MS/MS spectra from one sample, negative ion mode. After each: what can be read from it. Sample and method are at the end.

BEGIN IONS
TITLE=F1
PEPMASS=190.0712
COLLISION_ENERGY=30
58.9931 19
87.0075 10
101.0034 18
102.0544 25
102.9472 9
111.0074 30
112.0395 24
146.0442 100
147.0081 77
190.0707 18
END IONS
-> Ion C7H12NO5-, likely [M-H]- of C7H13NO5; structure open. Likely class: Carboxylic acids and derivatives. It comes off at 2.6 min.
Peak formulas, by exact mass: 190.0707: C7H12NO5- precursor | 146.0442: C5H8NO4- | 112.0395: C5H6NO2- | 111.0074: C5H3O3- | 102.0544: C4H8NO2- | 87.0075: C3H3O3-

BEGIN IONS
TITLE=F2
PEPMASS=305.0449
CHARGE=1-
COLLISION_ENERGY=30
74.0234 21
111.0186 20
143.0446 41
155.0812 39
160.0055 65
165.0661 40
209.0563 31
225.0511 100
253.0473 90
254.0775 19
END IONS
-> Best ion formula, uncertain: C10H13N2O7S-. It comes off at 2.6 min.

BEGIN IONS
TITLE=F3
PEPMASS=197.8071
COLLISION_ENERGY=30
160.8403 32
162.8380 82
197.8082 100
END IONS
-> Reads as inorganic or metal-containing ion. It comes off at 2.8 min.

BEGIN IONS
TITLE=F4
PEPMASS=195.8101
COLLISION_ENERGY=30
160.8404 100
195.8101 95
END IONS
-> Reads as inorganic or metal-containing ion. It comes off at 2.8 min.

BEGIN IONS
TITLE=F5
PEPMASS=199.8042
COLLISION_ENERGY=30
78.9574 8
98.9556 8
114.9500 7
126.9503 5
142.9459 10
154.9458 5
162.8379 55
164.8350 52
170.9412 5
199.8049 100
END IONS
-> Reads as inorganic or metal-containing ion. It comes off at 2.8 min.

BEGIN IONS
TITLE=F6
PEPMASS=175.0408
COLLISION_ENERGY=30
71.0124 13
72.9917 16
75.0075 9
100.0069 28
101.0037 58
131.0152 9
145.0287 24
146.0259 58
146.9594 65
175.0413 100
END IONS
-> Neutral losses: CH2O to 145.0287, C2H5NO2 to 100.0069. Formula: undetermined. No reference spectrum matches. It comes off at 2.8 min.

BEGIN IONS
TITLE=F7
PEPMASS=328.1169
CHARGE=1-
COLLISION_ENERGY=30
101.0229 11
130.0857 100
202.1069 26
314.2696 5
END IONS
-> Best ion formula, uncertain: C12H23ClNO7-. It comes off at 2.9 min.
Peak formulas, by exact mass: 202.1069: C9H16NO4- | 130.0857: C6H12NO2- | 101.0229: C4H5O3-

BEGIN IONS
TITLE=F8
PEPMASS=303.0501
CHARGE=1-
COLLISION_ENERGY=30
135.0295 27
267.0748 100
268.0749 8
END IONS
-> The ion is C10H12ClN4O5-. This ion alone may not settle the call. It comes off at 2.9 min.

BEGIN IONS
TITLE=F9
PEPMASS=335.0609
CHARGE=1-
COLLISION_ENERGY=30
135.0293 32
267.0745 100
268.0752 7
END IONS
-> The ion is C11H12N4NaO7-. This ion alone may not settle the call. It comes off at 3.0 min.

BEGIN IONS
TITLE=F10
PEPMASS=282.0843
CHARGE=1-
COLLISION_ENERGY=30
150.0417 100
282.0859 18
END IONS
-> Tentatively Guanosine, Nc1nc2c(ncn2C2OC(CO)C(O)C2O)c(=O)[nH]1 (C10H13N5O5, [M-H]-). Likely class: Purine nucleosides. It comes off at 3.0 min.
Peak formulas, by exact mass: 150.0417: C5H4N5O-
Structure candidates for C10H13N5O5 [M-H]-, most likely first: Guanosine, Nc1nc2c(ncn2C2OC(CO)C(O)C2O)c(=O)[nH]1, p=0.65 | Crotonoside, Nc1nc(O)nc2c1ncn2C1OC(CO)C(O)C1O, p=0.06 | not listed, p=0.29

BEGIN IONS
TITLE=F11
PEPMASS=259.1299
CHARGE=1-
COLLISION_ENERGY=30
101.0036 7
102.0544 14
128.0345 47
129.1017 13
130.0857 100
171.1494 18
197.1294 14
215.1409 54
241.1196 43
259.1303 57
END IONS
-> Neutral losses: C5H7NO3 to 130.0857. Formula: undetermined. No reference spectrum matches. It comes off at 3.0 min.

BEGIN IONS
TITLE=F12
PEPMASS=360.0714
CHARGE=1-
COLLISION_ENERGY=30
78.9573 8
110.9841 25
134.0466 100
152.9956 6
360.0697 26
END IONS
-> Likely COP(=O)(O)OCC1OC(n2cnc3c(N)ncnc32)C(O)C1O (C11H16N5O7P, [M-H]-). Likely class: Purine nucleotides. It comes off at 3.0 min.
Peak formulas, by exact mass: 360.0697: C11H15N5O7P- precursor | 134.0466: C5H4N5- deprotonated adenine | 110.9841: CH4O4P-
Structure candidates for C11H16N5O7P [M-H]-, most likely first: COP(=O)(O)OCC1OC(n2cnc3c(N)ncnc32)C(O)C1O, p=0.72 | COP(=O)(O)OC1C(CO)OC(n2cnc3c(N)ncnc32)C1O, p=0.03 | not listed, p=0.25

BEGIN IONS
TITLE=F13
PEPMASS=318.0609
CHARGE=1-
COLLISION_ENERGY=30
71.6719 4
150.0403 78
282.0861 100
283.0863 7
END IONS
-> The ion is C10H13ClN5O5-. It comes off at 3.0 min.

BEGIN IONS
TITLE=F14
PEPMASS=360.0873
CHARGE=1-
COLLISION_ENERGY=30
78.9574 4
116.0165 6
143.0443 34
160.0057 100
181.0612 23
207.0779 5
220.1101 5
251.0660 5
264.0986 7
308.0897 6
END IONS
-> Best ion formula, uncertain: C13H18N3O7S-. It comes off at 3.1 min.
Peak formulas, by exact mass: 251.0660: C11H11N2O5- | 181.0612: C8H9N2O3- | 160.0057: C5H6NO3S- | 143.0443: C5H7N2O3- | 116.0165: C4H6NOS-
Structure candidates for C13H19N3O7S [M-H]-, most likely first: O=C(O)CNC(=O)C1CSCCC(=O)NC(C(=O)O)CCC(=O)N1, p=0.26 | C=CC(=O)NC(CCC(=O)NC(CS)C(=O)NCC(=O)O)C(=O)O (in silico), p=0.08 | not listed, p=0.66

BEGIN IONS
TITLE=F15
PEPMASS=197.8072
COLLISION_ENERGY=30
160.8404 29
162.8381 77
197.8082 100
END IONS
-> Reads as inorganic or metal-containing ion. It comes off at 3.1 min.

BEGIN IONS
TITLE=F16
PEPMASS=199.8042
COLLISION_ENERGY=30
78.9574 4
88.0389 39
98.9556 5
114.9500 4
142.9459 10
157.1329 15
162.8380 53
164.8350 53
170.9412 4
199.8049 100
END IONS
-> Reads as inorganic or metal-containing ion. It comes off at 3.2 min.

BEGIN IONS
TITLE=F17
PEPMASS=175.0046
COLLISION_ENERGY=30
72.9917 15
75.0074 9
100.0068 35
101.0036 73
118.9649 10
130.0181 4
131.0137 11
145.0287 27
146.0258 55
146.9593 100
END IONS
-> Neutral losses: CO2 to 131.0137, C2H2O3 to 101.0036. Formula: undetermined. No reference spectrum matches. It comes off at 3.2 min.

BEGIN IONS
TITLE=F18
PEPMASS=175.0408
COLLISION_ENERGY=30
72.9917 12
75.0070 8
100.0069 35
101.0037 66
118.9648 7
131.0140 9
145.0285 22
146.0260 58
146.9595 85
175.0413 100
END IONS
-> Neutral losses: CH2O to 145.0285, C2H5NO2 to 100.0069. Formula: undetermined. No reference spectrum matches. It comes off at 3.2 min.

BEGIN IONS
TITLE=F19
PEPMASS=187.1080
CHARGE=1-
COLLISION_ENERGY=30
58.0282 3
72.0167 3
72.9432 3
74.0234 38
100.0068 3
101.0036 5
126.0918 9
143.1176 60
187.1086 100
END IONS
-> Neutral losses: CO2 to 143.1176. Formula: undetermined. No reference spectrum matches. It comes off at 3.3 min.

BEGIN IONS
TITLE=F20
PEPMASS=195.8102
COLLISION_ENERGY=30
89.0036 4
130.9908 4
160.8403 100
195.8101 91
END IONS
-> Reads as inorganic or metal-containing ion. It comes off at 3.3 min.

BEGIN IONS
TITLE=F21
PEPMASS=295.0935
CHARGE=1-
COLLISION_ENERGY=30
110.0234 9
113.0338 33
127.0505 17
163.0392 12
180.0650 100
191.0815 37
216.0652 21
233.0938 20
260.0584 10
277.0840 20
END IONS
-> [M-H]- of C13H16N2O6; probably Aspartyltyrosine, NC(CC(=O)O)C(=O)NC(Cc1ccc(O)cc1)C(=O)O or a near isomer. Likely class: Carboxylic acids and derivatives. It comes off at 3.4 min.
Peak formulas, by exact mass: 216.0652: C12H10NO3- | 191.0815: C10H11N2O2- | 180.0650: C9H10NO3- | 163.0392: C9H7O3- | 127.0505: C5H7N2O2- | 113.0338: C4H5N2O2- | 110.0234: C5H4NO2-
Structure candidates for C13H16N2O6 [M-H]-, most likely first: Aspartyltyrosine, NC(CC(=O)O)C(=O)NC(Cc1ccc(O)cc1)C(=O)O, p=0.74 | not listed, p=0.26

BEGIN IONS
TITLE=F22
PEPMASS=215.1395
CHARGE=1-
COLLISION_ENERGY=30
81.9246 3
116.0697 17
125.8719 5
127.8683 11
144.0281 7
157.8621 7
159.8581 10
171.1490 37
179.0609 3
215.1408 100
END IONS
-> Neutral losses: CO2 to 171.1490. Formula: undetermined. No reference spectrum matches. It comes off at 3.4 min.

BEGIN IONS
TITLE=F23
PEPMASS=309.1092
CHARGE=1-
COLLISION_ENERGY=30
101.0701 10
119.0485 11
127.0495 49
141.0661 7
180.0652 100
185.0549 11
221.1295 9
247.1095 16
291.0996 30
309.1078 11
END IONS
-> [M-H]- of C14H18N2O6; probably alpha-Glutamyl-Tyrosine, NC(CCC(=O)O)C(=O)NC(Cc1ccc(O)cc1)C(=O)O or a near isomer. Likely class: Carboxylic acids and derivatives. It comes off at 3.4 min.
Peak formulas, by exact mass: 309.1078: C14H17N2O6- precursor | 185.0549: C7H9N2O4- | 180.0652: C9H10NO3- | 141.0661: C6H9N2O2- | 127.0495: C5H7N2O2- | 119.0485: C8H7O-
Structure candidates for C14H18N2O6 [M-H]-, most likely first: alpha-Glutamyl-Tyrosine, NC(CCC(=O)O)C(=O)NC(Cc1ccc(O)cc1)C(=O)O, p=0.76 | not listed, p=0.24

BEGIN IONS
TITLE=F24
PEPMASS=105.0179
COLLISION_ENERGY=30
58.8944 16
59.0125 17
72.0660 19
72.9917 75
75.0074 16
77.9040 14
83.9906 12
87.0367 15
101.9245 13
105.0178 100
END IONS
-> Neutral losses: CH2O to 75.0074, CH4O to 72.9917, CH2O2 to 59.0125. Formula: undetermined. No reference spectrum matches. It comes off at 3.4 min.

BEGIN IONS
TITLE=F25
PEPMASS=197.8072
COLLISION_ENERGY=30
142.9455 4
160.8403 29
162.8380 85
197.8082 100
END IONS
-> Reads as inorganic or metal-containing ion. It comes off at 3.5 min.

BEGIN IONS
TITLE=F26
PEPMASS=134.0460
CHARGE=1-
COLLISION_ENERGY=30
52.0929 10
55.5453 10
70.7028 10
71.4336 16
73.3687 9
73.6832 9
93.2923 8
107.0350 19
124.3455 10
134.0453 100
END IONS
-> Best ion formula, uncertain: C4H8NO4-. A better scan would help confirm this. It comes off at 3.5 min.

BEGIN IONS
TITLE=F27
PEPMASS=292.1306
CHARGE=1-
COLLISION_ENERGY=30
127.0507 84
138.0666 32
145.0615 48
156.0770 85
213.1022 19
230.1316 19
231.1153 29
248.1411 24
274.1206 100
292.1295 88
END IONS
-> Formula: undetermined. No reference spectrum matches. It comes off at 3.5 min.

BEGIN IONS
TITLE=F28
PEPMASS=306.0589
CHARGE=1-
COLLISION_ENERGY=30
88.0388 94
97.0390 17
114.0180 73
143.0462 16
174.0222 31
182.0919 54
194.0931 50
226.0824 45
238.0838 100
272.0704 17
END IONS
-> Ion C10H16N3O4S2-, likely [M-H]- of C10H17N3O4S2; structure open. It comes off at 3.6 min.
Peak formulas, by exact mass: 226.0824: C9H12N3O4- | 182.0919: C8H12N3O2- | 174.0222: C6H8NO3S- | 114.0180: C4H4NO3- | 97.0390: C4H5N2O- | 88.0388: C3H6NO2-

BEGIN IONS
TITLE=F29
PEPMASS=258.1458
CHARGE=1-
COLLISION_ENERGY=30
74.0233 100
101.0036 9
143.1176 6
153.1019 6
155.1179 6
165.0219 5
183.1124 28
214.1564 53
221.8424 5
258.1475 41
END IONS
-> Neutral losses: C2H5NO2 to 183.1124. Formula: undetermined. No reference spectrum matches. It comes off at 3.7 min.

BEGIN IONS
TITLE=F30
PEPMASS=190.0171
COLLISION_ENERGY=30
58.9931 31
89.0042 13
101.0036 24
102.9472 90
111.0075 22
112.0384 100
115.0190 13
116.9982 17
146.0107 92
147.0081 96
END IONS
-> Formula: undetermined. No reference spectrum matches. It comes off at 3.7 min.

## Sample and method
Organism or sample type: Homo sapiens
Mass spectrometer: Agilent 6545 QTOF
Strain: MDA-MB-231
Material: breast cancer cells
Extract: 80% methanol
Genotype: KDM2B knockdown (shKDM2B)
Run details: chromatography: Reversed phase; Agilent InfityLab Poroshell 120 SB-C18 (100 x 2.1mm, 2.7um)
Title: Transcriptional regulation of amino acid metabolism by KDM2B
